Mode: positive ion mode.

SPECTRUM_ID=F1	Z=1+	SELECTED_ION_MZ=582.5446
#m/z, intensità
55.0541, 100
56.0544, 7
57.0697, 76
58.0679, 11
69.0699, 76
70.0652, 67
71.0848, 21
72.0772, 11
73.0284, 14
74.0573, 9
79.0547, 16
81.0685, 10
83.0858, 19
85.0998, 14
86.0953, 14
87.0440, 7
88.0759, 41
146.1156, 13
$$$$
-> Ion formula probably C36H72NO4+. Observed at 3.0 min.
Fragment ions: 55.0541: C4H7+; 57.0697: C4H9+; 69.0699: C5H9+; 70.0652: C4H8N+; 71.0848: C5H11+; 73.0284: C3H5O2+; 79.0547: C6H7+; 81.0685: C6H9+; 83.0858: C6H11+; 85.0998: C6H13+; 86.0953: C5H12N+; 87.0440: C4H7O2+; 88.0759: C4H10NO+; 146.1156: C7H16NO2+

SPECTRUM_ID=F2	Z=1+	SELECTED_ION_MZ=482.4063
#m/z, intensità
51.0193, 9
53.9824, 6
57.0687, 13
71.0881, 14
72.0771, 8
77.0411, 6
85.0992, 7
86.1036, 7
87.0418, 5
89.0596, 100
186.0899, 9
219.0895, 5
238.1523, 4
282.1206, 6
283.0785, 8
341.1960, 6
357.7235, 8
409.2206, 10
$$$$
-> Likely formula C25H52O7 ([M+NH4]+, ion C25H56NO7+). Class: Organooxygen compounds. This scan alone may not settle the call. Observed at 2.6 min.
Ranked candidates for C25H52O7 [M+NH4]+: CCCCCCCCCCCCCOCCOCCOCCOCCOCCOCCO: 6%; CC(C)CCCCCCCCCCOCCOCCOCCOCCOCCOCCO: 4%; CCCCCCCOCCOCCOCCOCCOCCOCCOCCCCCC: 3%; not listed: 87%
Fragment ions: 57.0687: C4H9+

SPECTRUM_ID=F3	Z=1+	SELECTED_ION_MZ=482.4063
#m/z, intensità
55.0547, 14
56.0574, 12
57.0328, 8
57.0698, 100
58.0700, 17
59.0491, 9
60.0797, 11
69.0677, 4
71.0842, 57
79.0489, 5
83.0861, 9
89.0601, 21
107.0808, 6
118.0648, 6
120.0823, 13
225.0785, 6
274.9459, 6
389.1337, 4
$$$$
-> Likely formula C25H52O7 ([M+NH4]+, ion C25H56NO7+). Class: Organooxygen compounds. This scan alone may not settle the call. Observed at 2.2 min.
Ranked candidates for C25H52O7 [M+NH4]+: CCCCCCCCCCCCCOCCOCCOCCOCCOCCOCCO: 6%; CC(C)CCCCCCCCCCOCCOCCOCCOCCOCCOCCO: 4%; CCCCCCCOCCOCCOCCOCCOCCOCCOCCCCCC: 3%; not listed: 87%
Fragment ions: 55.0547: C4H7+; 57.0328: C3H5O+; 57.0698: C4H9+; 59.0491: C3H7O+; 71.0842: C5H11+; 83.0861: C6H11+

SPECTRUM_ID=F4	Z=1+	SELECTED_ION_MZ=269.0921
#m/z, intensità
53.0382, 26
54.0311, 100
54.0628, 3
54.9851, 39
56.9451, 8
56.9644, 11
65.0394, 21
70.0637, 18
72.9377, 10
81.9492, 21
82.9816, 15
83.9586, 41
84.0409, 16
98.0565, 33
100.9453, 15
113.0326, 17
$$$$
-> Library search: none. Formula: undetermined. By mass alone: 113.0326 C4H5N2O2+, 70.0637 C4H8N+, 65.0394 C5H5+. Commonly read as 70.0637 (proline immonium), though other structures fit. Observed at 0.6 min.

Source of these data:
Organism or sample type: Antarctic bacteria
Instrument: Agilent QTOF
Medium: CGA
Project: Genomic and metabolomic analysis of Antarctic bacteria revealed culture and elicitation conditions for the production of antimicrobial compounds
Keywords: Metabolome, Antarctic, Bacteria
